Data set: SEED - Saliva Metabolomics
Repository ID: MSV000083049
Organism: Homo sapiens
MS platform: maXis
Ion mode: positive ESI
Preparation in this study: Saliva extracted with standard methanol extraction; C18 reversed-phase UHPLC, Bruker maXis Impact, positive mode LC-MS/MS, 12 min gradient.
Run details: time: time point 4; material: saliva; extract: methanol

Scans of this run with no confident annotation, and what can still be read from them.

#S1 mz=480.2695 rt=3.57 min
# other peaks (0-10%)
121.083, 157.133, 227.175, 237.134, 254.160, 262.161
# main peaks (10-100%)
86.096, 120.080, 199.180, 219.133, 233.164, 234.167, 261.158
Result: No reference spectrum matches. No formula scored well. By mass alone: 120.080 C8H10N+, 86.096 C5H12N+.

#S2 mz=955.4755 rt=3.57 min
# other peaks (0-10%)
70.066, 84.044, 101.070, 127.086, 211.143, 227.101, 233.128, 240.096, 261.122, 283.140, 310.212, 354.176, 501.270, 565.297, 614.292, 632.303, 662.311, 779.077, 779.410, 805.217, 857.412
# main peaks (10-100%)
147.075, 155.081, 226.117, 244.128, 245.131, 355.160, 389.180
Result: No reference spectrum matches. No formula scored well. By mass alone: 147.075 C5H11N2O3+, 101.070 C4H9N2O+, 84.044 C4H6NO+, 70.066 C4H8N+.

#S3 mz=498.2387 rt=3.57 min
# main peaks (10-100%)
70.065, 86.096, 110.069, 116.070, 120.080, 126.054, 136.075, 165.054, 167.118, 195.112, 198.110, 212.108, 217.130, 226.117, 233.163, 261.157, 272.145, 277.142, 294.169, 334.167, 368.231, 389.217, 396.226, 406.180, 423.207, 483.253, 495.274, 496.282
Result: Tentative composition C19H32N9O7+.
Ranked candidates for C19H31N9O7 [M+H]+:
- N=C(N)NCCCC(NC(=O)C(N)Cc1cnc[nH]1)C(=O)NC(CCC(=O)O)C(=O)NCC(=O)O (in silico), p=0.17
- other, p=0.83

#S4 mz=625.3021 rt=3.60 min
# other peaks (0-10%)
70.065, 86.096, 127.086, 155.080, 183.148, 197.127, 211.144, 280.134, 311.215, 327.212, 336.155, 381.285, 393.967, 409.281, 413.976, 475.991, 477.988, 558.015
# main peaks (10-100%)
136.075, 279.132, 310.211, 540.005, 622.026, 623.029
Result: Tentative composition C29H45N4O11+. A better scan would help confirm this. Much of the strong signal is not assigned to this ion.

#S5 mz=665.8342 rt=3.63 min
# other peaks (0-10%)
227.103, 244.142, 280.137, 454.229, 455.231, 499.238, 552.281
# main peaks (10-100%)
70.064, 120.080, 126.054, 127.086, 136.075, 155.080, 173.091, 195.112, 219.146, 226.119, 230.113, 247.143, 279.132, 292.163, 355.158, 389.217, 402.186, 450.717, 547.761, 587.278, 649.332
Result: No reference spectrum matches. No formula scored well. By mass alone: 120.080 C8H10N+, 70.064 C4H8N+.

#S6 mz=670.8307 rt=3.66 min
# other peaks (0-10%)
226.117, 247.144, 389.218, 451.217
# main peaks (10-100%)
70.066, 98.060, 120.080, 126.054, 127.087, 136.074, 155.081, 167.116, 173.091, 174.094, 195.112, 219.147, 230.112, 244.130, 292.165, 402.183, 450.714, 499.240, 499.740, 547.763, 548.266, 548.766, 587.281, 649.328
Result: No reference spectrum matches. No formula scored well. By mass alone: 120.080 C8H10N+, 70.066 C4H8N+.

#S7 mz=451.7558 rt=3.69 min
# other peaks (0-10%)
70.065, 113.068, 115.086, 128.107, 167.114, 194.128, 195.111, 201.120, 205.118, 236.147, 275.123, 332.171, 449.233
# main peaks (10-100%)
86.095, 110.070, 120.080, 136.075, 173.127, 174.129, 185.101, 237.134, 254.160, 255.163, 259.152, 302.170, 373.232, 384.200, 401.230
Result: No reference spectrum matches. No formula scored well. By mass alone: 120.080 C8H10N+, 115.086 C5H11N2O+, 86.095 C5H12N+, 70.065 C4H8N+.

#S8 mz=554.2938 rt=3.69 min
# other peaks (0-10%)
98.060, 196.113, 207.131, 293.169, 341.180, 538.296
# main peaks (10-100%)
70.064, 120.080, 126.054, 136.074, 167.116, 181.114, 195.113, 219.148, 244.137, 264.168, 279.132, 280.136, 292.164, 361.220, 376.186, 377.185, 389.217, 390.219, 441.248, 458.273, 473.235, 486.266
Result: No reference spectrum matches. No formula scored well. By mass alone: 120.080 C8H10N+, 70.064 C4H8N+.

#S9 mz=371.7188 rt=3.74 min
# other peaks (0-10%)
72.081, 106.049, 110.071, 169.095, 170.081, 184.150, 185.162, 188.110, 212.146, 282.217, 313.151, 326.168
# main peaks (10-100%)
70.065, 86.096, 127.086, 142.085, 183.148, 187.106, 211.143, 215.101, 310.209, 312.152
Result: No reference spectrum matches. No formula scored well. By mass alone: 106.049 C3H8NO3+, 86.096 C5H12N+, 72.081 C4H10N+, 70.065 C4H8N+.

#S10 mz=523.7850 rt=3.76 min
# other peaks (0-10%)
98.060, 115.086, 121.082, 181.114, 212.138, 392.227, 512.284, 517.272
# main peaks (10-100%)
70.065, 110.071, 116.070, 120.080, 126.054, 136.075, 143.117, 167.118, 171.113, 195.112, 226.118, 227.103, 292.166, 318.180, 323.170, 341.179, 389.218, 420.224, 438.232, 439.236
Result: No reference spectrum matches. No formula scored well. By mass alone: 116.070 C5H10NO2+, 115.086 C5H11N2O+, 70.065 C4H8N+.

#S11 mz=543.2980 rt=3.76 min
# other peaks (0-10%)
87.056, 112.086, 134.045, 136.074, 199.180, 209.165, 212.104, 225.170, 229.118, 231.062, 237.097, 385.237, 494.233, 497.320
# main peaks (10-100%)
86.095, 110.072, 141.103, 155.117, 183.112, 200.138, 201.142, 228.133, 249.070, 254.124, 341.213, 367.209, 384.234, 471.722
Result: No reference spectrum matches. No formula scored well. By mass alone: 141.103 C7H13N2O+, 87.056 C3H7N2O+, 86.095 C5H12N+.

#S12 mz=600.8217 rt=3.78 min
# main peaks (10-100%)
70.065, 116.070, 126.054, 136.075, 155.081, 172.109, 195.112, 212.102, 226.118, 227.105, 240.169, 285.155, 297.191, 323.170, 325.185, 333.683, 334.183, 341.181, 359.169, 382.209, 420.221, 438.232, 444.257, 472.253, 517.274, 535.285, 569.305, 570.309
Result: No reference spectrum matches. No formula scored well. By mass alone: 116.070 C5H10NO2+, 70.065 C4H8N+.

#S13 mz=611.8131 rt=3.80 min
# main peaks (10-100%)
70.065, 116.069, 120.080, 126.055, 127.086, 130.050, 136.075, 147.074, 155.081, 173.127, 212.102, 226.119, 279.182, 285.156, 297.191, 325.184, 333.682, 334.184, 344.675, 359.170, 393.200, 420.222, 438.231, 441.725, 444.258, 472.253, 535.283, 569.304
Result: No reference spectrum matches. No formula scored well. By mass alone: 130.050 C5H8NO3+, 120.080 C8H10N+, 116.069 C5H10NO2+, 70.065 C4H8N+.

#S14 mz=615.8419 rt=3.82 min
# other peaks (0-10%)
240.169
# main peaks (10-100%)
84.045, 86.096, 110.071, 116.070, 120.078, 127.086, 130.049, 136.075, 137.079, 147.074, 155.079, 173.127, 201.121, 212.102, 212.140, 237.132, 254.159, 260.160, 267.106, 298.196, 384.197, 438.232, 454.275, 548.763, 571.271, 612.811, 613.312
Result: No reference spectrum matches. No formula scored well. By mass alone: 130.049 C5H8NO3+, 116.070 C5H10NO2+, 86.096 C5H12N+, 84.045 C4H6NO+.

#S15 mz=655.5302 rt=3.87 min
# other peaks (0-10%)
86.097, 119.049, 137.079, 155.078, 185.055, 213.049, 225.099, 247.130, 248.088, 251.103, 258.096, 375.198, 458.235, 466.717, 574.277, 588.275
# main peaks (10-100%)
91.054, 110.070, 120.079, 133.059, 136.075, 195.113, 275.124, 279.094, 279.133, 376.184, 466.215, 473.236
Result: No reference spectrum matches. No formula scored well. By mass alone: 91.054 C7H7+, 86.097 C5H12N+.

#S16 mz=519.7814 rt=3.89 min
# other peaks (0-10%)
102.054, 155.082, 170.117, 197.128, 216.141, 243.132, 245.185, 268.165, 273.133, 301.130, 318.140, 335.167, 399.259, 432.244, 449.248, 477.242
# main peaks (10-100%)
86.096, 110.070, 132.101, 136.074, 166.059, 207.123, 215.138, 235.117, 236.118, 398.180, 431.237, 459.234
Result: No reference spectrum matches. No formula scored well. By mass alone: 102.054 C4H8NO2+, 86.096 C5H12N+.

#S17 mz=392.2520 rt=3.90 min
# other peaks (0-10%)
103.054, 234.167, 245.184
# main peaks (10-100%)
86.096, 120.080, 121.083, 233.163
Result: [M+H]+ of C21H33N3O4; a weak lead is Phe-Leu-Ile, CCC(C)C(NC(=O)C(CC(C)C)NC(=O)C(N)Cc1ccccc1)C(=O)O or something close to it. Class: Polypeptides.

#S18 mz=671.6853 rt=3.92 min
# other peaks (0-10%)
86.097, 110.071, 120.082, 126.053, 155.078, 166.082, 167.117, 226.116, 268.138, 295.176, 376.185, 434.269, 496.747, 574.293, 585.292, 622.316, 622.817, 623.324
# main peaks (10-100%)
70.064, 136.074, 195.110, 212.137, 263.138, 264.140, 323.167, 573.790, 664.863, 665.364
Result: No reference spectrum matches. No formula scored well. By mass alone: 86.097 C5H12N+, 70.064 C4H8N+.

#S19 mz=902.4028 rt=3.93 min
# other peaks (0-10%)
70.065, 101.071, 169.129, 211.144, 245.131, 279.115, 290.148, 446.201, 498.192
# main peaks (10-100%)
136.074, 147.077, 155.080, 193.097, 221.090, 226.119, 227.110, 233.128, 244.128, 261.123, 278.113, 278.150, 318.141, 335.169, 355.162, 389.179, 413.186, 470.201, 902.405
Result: Tentative composition C44H56N9O12+.
